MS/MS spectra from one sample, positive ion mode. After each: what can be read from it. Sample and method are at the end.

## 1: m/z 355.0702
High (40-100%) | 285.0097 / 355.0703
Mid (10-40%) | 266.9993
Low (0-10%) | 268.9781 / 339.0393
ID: Reads as siloxane background ion. (p = 0.95). Elutes at 12.0 min.

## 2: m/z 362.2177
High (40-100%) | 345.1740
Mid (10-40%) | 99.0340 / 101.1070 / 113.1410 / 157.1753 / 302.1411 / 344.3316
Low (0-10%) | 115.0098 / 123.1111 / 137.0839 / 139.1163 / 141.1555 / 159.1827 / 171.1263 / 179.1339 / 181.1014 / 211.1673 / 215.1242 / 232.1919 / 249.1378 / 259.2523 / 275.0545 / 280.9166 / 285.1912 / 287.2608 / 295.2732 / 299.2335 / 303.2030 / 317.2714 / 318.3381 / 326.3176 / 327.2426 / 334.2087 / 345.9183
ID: Ion formula C17H32NO7+; adduct and structure open. A better scan would help confirm this. Elutes at 12.1 min.

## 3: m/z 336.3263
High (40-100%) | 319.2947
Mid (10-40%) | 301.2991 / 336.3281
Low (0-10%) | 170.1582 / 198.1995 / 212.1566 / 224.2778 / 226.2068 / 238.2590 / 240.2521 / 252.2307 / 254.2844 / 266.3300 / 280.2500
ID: Ion formula C22H42NO+; adduct and structure open. A better scan would help confirm this. Elutes at 12.2 min.

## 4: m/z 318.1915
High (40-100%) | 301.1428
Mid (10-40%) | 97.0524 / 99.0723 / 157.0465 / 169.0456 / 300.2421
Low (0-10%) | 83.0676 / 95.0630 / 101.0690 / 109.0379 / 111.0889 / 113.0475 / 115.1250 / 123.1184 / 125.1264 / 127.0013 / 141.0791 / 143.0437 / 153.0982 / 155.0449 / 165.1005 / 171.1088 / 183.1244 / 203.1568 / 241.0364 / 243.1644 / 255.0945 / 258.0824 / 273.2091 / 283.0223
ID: Ion formula C15H28NO6+; adduct and structure open. A better scan would help confirm this. Much of the strong signal is not assigned to this ion. Elutes at 11.9 min.

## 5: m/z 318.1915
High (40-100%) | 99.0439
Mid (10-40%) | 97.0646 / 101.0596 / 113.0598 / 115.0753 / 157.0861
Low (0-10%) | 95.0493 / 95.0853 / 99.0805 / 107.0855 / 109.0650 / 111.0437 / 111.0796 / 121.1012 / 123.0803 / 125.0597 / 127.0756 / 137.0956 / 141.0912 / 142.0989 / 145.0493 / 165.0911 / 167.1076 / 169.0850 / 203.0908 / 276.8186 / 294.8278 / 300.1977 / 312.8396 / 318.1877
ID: Ion C15H28NO6+, likely [M+NH4]+ of C15H24O6; structure open. (p = 0.87). Elutes at 11.9 min.
Candidates for C15H24O6 [M+NH4]+, with the chance of each: CC=COC1C(C2COC(C)(C)O2)OC2OC(C)(C)OC21 11%; something else 89%
Peaks: m/z 95.0853 C7H11+; m/z 97.0646 C6H9O+; m/z 99.0439 C5H7O2+; m/z 101.0596 C5H9O2+; m/z 109.0650 C7H9O+; m/z 111.0437 C6H7O2+; m/z 111.0796 C7H11O+; m/z 113.0598 C6H9O2+; m/z 115.0753 C6H11O2+; m/z 123.0803 C8H11O+; m/z 137.0956 C9H13O+; m/z 141.0912 C8H13O2+; m/z 157.0861 C8H13O3+; m/z 203.0908 C9H15O5+; m/z 318.1877 precursor

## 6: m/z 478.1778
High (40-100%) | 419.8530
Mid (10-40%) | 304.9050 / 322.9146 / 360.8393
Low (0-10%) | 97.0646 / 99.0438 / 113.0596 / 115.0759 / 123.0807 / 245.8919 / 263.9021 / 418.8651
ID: Small ions: 113.0596 C6H9O2+, 97.0646 C6H9O+. No formula scored well. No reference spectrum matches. Elutes at 12.1 min.

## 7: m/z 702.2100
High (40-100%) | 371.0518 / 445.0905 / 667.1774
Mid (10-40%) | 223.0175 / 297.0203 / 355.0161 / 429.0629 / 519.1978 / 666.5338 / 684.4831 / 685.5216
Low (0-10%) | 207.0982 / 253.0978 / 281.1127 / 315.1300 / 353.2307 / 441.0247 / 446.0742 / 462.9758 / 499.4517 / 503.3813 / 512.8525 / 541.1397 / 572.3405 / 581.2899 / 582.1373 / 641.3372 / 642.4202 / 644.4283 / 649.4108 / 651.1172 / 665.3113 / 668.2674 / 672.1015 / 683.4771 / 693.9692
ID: Reads as siloxane background ion. A better scan would help confirm this. (p = 0.65). Elutes at 12.2 min.

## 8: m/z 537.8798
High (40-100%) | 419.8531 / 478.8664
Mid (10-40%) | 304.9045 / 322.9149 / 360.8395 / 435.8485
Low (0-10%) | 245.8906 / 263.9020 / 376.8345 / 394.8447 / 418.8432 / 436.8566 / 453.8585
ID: Reads as inorganic or metal-containing ion. (p = 0.80). Elutes at 12.2 min.

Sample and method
Source: Homo sapiens
MS platform: LTQ Velos ETD
Method: LC-MS/MS lipidomics, positive mode
Clinical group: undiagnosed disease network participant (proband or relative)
Material: blood plasma
Data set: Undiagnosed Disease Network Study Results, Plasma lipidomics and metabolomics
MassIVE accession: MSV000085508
